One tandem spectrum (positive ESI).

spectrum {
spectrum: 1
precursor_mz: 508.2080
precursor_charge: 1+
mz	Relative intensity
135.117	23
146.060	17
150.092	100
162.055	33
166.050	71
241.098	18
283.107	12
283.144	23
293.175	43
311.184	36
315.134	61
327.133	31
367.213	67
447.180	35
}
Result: Ion C27H30N3O7+, likely [M+H]+ of C27H29N3O7; structure open. Elutes at 427 s.
Peak assignments: 327.133 C18H19N2O4+ (C9H11NO3 lost); 315.134 C17H19N2O4+ (C10H11NO3 lost); 293.175 C17H25O4+; 283.144 C17H19N2O2+; 283.107 C16H15N2O3+; 241.098 C14H13N2O2+; 166.050 C8H8NO3+; 162.055 C9H8NO2+; 150.092 C9H12NO+; 146.060 C9H8NO+; 135.117 C10H15+

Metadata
Species: Pseudo-nitzschia hasleana
Acquired on: Q-Exactive
Extract: unfiltered
Material: culture dissolved organic matter
Dataset: Pseudonitzschia Metabolomes
Keywords: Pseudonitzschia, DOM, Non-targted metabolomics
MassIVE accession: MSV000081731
